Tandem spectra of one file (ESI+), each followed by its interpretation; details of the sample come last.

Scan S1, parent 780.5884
780.5870; 100 (C45H83NO7P+ precursor) | 389.3052; 81 (C25H41O3+) | 392.2926; 38 |
639.5702; 26 (C43H75O3+) | 512.3115; 6 (C27H47NO6P+) | 307.2982; 4 (C21H39O+) |
294.3141; 3 (C20H40N+) | 762.5814; 3 | 466.3290; 2 |
358.3102; 1 | 778.0856; 1 | 339.2875; 1
Assignment: Tentatively the lipid PE O-40:5 (C45H82NO7P, [M+H]+). Estimated probability 0.52. Eluted at 467 s.

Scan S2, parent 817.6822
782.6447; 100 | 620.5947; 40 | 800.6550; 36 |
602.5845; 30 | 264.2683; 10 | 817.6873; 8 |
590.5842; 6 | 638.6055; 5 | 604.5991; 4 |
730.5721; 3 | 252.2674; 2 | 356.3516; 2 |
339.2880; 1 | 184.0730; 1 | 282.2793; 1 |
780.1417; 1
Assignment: The ion is C46H93N2O9+. Eluted at 468 s.

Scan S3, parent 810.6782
792.6634; 100 | 630.6128; 72 (C46H78+•) | 612.6039; 31 |
810.6734; 22 (C48H92NO8+ precursor) | 262.2529; 19 (C18H32N+) | 648.6259; 14 (C42H82NO3+) |
264.2686; 13 (C18H34N+) | 614.6203; 7 (C42H80NO+) | 600.6058; 6 (C41H78NO+) |
280.2640; 5 (C18H34NO+) | 250.2532; 3 | 790.1202; 3 |
282.2791; 2 | 368.3887; 2 | 252.2695; 2 |
794.5103; 2 | 628.5922; 1 | 808.0777; 1
Assignment: The ion is C48H92NO8+. Likely class: Sphingolipids. Estimated probability 1.00. Eluted at 483 s.

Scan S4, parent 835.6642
835.6635; 100 (C47H93N2NaO6P+ precursor) | 776.5881; 24 (C44H84NNaO6P+ (C3H9N lost)) | 652.5965; 14
Assignment: [M+Na]+ of SM 42:2;O2, C47H93N2O6P. Estimated probability 0.95. Eluted at 476 s.

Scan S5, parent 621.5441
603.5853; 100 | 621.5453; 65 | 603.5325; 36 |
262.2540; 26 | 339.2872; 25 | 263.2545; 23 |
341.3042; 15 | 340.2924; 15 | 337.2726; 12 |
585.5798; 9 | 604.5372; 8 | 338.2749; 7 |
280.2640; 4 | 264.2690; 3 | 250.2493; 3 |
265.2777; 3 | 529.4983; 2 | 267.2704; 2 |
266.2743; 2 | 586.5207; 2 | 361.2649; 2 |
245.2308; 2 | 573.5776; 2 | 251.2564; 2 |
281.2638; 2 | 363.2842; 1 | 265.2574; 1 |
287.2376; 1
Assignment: Ion formula probably C39H73O5+. Much of the strong signal is not assigned to this ion. Eluted at 490 s.

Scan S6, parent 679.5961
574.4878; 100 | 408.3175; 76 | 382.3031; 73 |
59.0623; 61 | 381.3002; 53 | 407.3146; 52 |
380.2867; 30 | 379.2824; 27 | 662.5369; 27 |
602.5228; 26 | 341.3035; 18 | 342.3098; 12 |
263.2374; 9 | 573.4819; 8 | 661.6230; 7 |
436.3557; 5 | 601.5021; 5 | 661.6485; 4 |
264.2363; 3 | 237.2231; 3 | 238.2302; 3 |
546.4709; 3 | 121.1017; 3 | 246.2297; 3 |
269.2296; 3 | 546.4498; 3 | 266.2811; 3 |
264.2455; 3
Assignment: The ion is C41H79N2O5+. This ion alone may not settle the call. Eluted at 488 s.

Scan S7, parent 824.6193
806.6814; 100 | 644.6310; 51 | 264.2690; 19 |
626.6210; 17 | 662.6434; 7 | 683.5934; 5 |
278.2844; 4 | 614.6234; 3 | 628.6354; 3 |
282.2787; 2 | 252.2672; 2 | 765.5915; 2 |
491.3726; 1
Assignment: Ion formula probably C47H87NO8P+. This scan alone may not settle the call. Eluted at 492 s.

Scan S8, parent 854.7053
836.6951; 100 (C50H94NO8+ (H2O lost)) | 674.6428; 41 (C44H84NO3+) | 854.7003; 40 (C50H96NO9+ precursor) |
656.6318; 34 | 264.2683; 10 (C18H34N+) | 644.6312; 7 (C43H82NO2+) |
692.6511; 5 (C44H86NO4+) | 658.6469; 5 (C44H84NO2+) | 292.3006; 3 |
184.0735; 1 | 252.2686; 1 | 282.2788; 1
Assignment: Tentatively the lipid HexCer 44:2;O3 (C50H95NO9, [M+H]+). Estimated probability 0.51. Eluted at 496 s.

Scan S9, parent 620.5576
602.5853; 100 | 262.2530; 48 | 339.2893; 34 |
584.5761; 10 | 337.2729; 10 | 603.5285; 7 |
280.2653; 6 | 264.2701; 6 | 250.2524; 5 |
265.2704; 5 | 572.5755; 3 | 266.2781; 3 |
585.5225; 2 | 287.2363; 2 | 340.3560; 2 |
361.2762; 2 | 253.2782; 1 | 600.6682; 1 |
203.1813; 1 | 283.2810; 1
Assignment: The ion is C39H74NO4+. Eluted at 490 s.

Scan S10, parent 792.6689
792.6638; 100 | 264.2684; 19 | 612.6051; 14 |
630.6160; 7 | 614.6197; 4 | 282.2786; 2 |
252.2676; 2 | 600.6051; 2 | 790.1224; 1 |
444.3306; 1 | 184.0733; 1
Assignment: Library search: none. No formula scored well. Neutral losses: C6H10O5 to 630.6160, C6H12O6 to 612.6051. Eluted at 478 s.

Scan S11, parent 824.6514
683.5947; 100 (C45H79O4+) | 184.0733; 24 (C5H15NO4P+) | 813.6827; 21 |
806.6750; 9 | 776.5889; 7 | 652.5966; 4 |
644.6207; 3 | 765.5361; 1 | 643.6183; 1
Assignment: Likely formula C48H90NO7P ([M+H]+, ion C48H91NO7P+). Estimated probability 0.79. Eluted at 472 s.

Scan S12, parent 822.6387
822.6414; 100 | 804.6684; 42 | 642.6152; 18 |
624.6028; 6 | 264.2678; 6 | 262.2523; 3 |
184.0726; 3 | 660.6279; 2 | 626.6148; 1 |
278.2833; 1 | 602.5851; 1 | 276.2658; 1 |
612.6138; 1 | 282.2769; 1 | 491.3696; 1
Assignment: The ion is C46H89NNaO9+. This ion alone may not settle the call. Eluted at 468 s.

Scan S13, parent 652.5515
652.5476; 100 (C39H74NO6+ precursor) | 381.3001; 50 (C23H41O4+) | 547.4700; 44 (C35H63O4+) |
355.2833; 29 (C21H39O4+) | 379.2840; 23 (C23H39O4+) | 407.3145; 21 (C25H43O4+) |
575.5009; 18 (C37H67O4+ (C2H7NO2 lost)) | 634.6238; 14 | 353.2681; 10 (C21H37O4+) |
409.3299; 5 (C25H45O4+) | 263.2369; 4 (C18H31O+) | 635.5181; 3 |
264.2674; 2 | 616.6028; 2 | 237.2209; 2 |
245.2267; 1 | 135.1166; 1 | 617.5201; 1 |
604.6049; 1 | 121.1018; 1 | 71.0509; 1 |
265.2507; 1 | 95.0863; 1 | 650.4406; 1 |
137.1346; 1 | 123.1179; 1 | 109.1036; 1 |
285.2982; 1
Assignment: Ion formula probably C39H74NO6+. Eluted at 485 s.

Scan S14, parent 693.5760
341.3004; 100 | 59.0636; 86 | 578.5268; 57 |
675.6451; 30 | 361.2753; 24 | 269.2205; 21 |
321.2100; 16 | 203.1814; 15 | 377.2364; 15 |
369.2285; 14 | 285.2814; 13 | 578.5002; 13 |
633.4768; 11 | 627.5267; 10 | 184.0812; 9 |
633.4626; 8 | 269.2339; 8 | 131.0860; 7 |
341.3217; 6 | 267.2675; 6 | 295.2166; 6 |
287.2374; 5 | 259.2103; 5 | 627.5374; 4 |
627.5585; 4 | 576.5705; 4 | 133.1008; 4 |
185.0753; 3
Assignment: The ion is C41H77N2O6+. This ion alone may not settle the call. Eluted at 486 s.

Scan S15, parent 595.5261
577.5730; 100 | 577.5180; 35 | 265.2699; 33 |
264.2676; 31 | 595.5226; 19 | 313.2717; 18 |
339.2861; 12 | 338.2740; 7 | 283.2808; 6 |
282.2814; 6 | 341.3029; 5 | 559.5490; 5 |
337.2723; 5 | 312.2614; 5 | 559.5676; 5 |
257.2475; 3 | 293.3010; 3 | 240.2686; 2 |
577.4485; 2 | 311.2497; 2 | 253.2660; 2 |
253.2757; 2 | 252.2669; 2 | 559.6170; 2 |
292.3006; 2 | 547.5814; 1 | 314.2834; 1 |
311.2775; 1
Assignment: Ion formula probably C37H71O5+. Much of the strong signal is not assigned to this ion. Eluted at 485 s.

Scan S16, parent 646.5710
628.6003; 100 | 629.5479; 45 (C41H73O4+ (NH3 lost)) | 262.2528; 29 (C18H32N+) |
264.2684; 17 (C18H34N+) | 287.2364; 15 (C20H31O+) | 611.5377; 14 (C41H71O3+ (H2O + NH3 lost)) |
361.2727; 12 (C23H37O3+) | 610.5907; 10 | 269.2271; 7 (C20H29+) |
280.2658; 4 | 203.1797; 4 (C15H23+) | 342.3084; 2 |
598.5906; 2 | 282.2803; 2 | 363.2874; 2 |
250.2531; 2 | 252.2687; 2 | 245.2273; 2 |
288.2422; 1 | 189.1642; 1 | 341.3022; 1 |
185.1318; 1
Assignment: The ion is C41H76NO4+. Likely class: Glycerolipids. Estimated probability 0.95. Eluted at 493 s.

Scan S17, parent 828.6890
810.6725; 100 | 648.6216; 98 (C46H80O+•) | 630.6116; 62 (C46H78+•) |
828.6848; 25 (C48H94NO9+ precursor) | 618.6136; 24 (C45H78+•) | 632.6304; 21 (C42H82NO2+) |
264.2678; 20 (C18H34N+) | 666.6343; 16 (C46H82O2+•) | 384.3829; 9 (C24H50NO2+) |
812.5428; 9 | 252.2683; 8 (C17H34N+) | 282.2791; 7 (C18H36NO+) |
184.0736; 5 | 812.9760; 5 | 812.2991; 5 |
812.7640; 5 | 811.8749; 5 | 808.0798; 4 |
366.3725; 3 | 247.2425; 3 | 826.0283; 2 |
792.6644; 2 | 646.5466; 2 | 811.9065; 2 |
444.3288; 2 | 628.5905; 2 | 812.1370; 2 |
602.6179; 1
Assignment: The ion is C48H94NO9+. Likely class: Sphingolipids. Estimated probability 1.00. Eluted at 494 s.

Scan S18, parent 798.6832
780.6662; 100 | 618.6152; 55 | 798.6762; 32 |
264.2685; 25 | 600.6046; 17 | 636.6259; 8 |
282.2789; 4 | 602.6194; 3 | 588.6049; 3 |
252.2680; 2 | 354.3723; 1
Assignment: The ion is C47H92NO8+. Eluted at 486 s.

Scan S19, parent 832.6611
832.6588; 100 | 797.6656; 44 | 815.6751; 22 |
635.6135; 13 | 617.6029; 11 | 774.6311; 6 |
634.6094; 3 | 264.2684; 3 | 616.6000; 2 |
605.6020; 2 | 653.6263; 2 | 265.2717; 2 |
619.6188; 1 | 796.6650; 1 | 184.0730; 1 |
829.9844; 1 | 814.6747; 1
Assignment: Ion formula probably C48H91NNaO8+. Eluted at 481 s.

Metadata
Organism or sample type: Mus musculus
Strain: BKS (C57BLKS/J)
Method: QTOF positive mode
Material: sciatic nerve
Genotype: db/+ heterozygote
Time: 36 weeks of age
Treatment: control diet
Data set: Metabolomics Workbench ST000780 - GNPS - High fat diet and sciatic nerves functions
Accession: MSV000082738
